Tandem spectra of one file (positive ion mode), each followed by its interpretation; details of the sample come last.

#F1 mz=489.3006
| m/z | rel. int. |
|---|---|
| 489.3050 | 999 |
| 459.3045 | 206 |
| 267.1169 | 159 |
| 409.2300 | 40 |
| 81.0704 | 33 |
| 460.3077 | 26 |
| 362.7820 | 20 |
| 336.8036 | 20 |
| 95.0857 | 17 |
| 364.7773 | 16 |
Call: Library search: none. No confident formula. Small ions: 95.0857 C7H11+, 81.0704 C6H9+. Retention time: 2904 s.

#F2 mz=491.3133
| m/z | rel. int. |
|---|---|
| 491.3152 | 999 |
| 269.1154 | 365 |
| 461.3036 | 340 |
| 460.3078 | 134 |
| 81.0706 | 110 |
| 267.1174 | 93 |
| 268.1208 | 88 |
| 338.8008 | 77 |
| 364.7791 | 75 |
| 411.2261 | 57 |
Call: Ion C30H44NaO4+, likely [M+Na]+ of C30H44O4; structure open. Retention time: 2910 s.
Fragment ions: m/z 81.0706 C6H9+; m/z 269.1154 C15H18NaO3+; m/z 461.3036 C29H42NaO3+ (CH2O lost); m/z 491.3152 C30H44NaO4+ (precursor)

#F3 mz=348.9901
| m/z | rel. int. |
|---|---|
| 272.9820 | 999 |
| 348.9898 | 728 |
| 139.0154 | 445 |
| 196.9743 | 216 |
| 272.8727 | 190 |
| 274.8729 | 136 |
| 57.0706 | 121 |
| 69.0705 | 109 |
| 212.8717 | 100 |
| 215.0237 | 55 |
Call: The ion is C9H18Cl3NaO4P+. Retention time: 2911 s.

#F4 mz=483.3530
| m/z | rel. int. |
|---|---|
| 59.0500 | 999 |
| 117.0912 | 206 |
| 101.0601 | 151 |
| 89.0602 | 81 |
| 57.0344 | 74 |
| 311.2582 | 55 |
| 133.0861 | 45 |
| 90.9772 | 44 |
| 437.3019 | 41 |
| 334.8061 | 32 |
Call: Likely PPG (8), CC(O)COC(C)COC(C)COC(C)COC(C)COC(C)COC(C)COC(C)CO or a close isomer (C24H50O9, [M+H]+). Retention time: 2911 s.
Fragment ions: m/z 57.0344 C3H5O+; m/z 59.0500 C3H7O+; m/z 89.0602 C4H9O2+; m/z 101.0601 C5H9O2+; m/z 117.0912 C6H13O2+; m/z 133.0861 C6H13O3+
Candidates for C24H50O9 [M+H]+, with the chance of each: PPG (8), CC(O)COC(C)COC(C)COC(C)COC(C)COC(C)COC(C)COC(C)CO (0.12); CC(O)COC(C)COC(C)COC(C)COCC(C)OCC(C)OCC(C)OCC(C)O (0.08); something else (0.80)

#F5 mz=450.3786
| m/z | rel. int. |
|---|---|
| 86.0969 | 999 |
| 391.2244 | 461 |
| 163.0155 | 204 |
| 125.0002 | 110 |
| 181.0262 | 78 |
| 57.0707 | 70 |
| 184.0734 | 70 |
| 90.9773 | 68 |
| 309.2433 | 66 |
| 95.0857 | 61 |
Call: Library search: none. No confident formula. Small ions: 95.0857 C7H11+, 86.0969 C5H12N+. Retention time: 2913 s.

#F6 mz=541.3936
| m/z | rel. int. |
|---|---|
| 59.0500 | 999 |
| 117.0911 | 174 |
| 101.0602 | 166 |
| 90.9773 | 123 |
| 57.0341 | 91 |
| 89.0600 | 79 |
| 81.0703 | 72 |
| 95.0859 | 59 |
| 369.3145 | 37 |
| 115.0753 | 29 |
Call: [M+H]+ of C27H56O10; best candidate, uncertain: PPG (9), CC(O)COC(C)COC(C)COC(C)COC(C)COC(C)COC(C)COC(C)COC(C)CO. Retention time: 2913 s.
Fragment ions: m/z 57.0341 C3H5O+; m/z 59.0500 C3H7O+; m/z 81.0703 C6H9+; m/z 89.0600 C4H9O2+; m/z 95.0859 C7H11+; m/z 101.0602 C5H9O2+; m/z 117.0911 C6H13O2+
Candidates for C27H56O10 [M+H]+, with the chance of each: PPG (9), CC(O)COC(C)COC(C)COC(C)COC(C)COC(C)COC(C)COC(C)COC(C)CO (0.61); something else (0.39)

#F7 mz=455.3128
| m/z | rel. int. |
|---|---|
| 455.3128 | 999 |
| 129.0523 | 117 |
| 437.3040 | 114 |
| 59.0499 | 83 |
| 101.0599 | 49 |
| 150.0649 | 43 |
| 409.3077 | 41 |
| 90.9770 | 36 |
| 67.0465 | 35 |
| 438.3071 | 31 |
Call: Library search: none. No confident formula. Losses from the precursor: H2O to 437.3040, CH2O2 to 409.3077. Small ions: 101.0599 C5H9O2+. Retention time: 2914 s.

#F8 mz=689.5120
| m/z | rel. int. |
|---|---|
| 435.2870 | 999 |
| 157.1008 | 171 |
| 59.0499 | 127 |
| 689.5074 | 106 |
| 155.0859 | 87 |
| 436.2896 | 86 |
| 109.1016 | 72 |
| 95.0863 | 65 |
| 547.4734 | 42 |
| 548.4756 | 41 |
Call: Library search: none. No confident formula. Small ions: 155.0859 C12H11+, 109.1016 C8H13+, 95.0863 C7H11+, 59.0499 C3H7O+. Retention time: 2915 s.

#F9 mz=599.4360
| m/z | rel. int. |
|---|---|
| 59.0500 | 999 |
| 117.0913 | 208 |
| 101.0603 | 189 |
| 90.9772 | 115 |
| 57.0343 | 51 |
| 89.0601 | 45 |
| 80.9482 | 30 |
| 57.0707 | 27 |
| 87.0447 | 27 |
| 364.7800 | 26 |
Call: [M+H]+ of C30H62O11; a weak lead is CC(O)COC(C)COC(C)COC(C)COC(C)COCC(C)OCC(C)OCC(C)OCC(C)OCC(C)O or something close to it. Retention time: 2916 s.
Fragment ions: m/z 57.0343 C3H5O+; m/z 59.0500 C3H7O+; m/z 89.0601 C4H9O2+; m/z 101.0603 C5H9O2+; m/z 117.0913 C6H13O2+
Candidates for C30H62O11 [M+H]+, with the chance of each: PPG (10), CC(O)COC(C)COC(C)COC(C)COC(C)COC(C)COC(C)COC(C)COC(C)COC(C)CO (0.30); CC(O)COC(C)COC(C)COC(C)COC(C)COCC(C)OCC(C)OCC(C)OCC(C)OCC(C)O (0.13); something else (0.57)

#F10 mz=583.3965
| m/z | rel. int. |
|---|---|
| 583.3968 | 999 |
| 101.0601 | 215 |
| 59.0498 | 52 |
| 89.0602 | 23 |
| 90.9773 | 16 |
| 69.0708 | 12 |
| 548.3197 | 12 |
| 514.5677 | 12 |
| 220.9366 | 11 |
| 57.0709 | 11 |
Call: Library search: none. No confident formula. Small ions: 101.0601 C5H9O2+, 89.0602 C4H9O2+, 59.0498 C3H7O+. Retention time: 2918 s.

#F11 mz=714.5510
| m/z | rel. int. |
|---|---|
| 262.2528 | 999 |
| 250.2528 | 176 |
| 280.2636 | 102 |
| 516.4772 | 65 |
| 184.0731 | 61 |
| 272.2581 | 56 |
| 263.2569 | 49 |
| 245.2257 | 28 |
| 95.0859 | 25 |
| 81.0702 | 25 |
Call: The ion is C40H76NO9+. Retention time: 2920 s.

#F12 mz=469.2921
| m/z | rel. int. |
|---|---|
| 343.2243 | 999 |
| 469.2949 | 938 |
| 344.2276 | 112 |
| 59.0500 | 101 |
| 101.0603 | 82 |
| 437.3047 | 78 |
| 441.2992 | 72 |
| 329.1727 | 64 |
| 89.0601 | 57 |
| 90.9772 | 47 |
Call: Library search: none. No confident formula. Small ions: 101.0603 C5H9O2+, 89.0601 C4H9O2+. Retention time: 2923 s.

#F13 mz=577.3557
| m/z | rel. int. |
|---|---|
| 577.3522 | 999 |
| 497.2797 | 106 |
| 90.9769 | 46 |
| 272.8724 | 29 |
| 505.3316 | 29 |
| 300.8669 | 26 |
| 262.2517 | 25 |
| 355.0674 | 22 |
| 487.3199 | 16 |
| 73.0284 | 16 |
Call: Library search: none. No confident formula. Small ions: 73.0284 C3H5O2+. Retention time: 2924 s.

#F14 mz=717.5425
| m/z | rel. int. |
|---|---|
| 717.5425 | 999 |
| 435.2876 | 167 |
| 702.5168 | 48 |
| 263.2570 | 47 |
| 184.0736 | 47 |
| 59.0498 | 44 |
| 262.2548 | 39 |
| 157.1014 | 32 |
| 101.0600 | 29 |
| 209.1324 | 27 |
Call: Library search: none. No confident formula. Small ions: 157.1014 C12H13+, 101.0600 C5H9O2+, 59.0498 C3H7O+. Retention time: 2926 s.

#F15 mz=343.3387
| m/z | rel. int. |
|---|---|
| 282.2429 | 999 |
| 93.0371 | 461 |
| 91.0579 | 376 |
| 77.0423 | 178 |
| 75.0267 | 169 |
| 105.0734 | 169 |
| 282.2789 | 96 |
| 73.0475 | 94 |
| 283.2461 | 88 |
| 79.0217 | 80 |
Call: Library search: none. No confident formula. Retention time: 2927 s.

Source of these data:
Sample origin: Bathymodiolus childressi
Instrument: Q Exactive
Preparation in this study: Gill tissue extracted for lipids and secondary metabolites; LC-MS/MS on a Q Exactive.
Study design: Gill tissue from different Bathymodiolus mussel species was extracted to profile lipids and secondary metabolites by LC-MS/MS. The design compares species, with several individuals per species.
Material: gill tissue
Project: Bathymodiolus comp
